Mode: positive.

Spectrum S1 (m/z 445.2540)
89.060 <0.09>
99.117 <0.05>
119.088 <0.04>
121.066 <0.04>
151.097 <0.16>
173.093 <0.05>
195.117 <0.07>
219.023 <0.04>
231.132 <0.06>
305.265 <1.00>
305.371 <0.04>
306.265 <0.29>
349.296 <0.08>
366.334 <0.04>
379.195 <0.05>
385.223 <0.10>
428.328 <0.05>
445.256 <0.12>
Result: Low-mass fragments fit 99.117 C7H15+, 89.060 C4H9O2+. It comes off at 330 s.

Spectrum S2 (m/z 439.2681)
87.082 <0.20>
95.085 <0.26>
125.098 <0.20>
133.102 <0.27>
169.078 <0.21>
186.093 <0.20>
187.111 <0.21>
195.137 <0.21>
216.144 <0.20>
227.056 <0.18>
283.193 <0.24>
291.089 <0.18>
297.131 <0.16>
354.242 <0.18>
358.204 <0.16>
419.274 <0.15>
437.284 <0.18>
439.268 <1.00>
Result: Low-mass fragments fit 133.102 C10H13+, 87.082 C5H11O+. It comes off at 291 s.

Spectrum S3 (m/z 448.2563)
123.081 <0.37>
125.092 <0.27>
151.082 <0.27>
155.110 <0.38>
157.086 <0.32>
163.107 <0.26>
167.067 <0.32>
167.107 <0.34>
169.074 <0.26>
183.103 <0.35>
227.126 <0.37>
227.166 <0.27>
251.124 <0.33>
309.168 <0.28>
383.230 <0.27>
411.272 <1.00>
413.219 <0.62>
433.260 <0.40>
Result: Precursor loses H2O + NH3 to 413.219. Low-mass fragments fit 163.107 C6H15N2O3+. It comes off at 245 s.

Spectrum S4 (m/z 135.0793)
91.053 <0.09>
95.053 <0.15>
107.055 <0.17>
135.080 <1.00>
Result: Tentative composition C9H11O+. A better scan would help confirm this. It comes off at 417 s.

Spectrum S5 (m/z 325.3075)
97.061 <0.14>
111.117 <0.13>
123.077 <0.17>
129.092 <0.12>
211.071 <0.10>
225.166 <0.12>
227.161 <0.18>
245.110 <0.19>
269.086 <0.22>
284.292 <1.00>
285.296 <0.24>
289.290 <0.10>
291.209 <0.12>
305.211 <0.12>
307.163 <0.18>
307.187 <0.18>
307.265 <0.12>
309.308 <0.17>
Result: Low-mass fragments fit 111.117 C8H15+. It comes off at 506 s.

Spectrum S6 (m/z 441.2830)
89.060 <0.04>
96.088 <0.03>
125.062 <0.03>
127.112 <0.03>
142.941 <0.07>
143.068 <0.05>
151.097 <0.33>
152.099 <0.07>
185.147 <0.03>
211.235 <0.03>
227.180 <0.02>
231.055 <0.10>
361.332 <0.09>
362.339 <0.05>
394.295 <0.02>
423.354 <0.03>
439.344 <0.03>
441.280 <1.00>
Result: Low-mass fragments fit 89.060 C4H9O2+. It comes off at 419 s.

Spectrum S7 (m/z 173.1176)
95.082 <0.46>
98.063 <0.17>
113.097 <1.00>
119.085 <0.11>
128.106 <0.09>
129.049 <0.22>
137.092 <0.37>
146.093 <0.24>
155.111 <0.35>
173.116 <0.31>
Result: Ion formula C9H17O3+; adduct and structure open. A better scan would help confirm this. It comes off at 214 s.

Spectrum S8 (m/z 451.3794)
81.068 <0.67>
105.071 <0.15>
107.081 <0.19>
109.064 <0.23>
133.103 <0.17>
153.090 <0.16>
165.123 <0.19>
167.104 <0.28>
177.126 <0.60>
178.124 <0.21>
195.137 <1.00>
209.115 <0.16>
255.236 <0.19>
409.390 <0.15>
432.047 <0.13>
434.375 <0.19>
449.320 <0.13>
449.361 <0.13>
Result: Tentative composition C28H51O4+. A better scan would help confirm this. It comes off at 534 s.

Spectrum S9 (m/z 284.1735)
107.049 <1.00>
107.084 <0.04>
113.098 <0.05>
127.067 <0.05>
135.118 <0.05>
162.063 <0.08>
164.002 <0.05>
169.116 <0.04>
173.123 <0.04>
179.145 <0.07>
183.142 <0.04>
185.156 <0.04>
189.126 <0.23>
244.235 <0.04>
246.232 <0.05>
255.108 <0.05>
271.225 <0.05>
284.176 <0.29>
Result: Tentative formulas, best first: C17H22N3O+ (32% of fragment height). It comes off at 261 s.

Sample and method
Species: Homo sapiens
Instrument: maXis
Study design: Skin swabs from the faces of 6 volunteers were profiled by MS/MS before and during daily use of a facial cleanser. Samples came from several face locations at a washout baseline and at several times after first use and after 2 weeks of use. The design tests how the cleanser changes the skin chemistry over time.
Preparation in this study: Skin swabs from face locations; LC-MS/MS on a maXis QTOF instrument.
Treatment: Colgate facial cleanser
Material: facial skin swab
Time: day 1, 24 hours after first use
Title: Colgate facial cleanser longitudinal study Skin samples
Keywords: Facial cleanser, skin, temporal
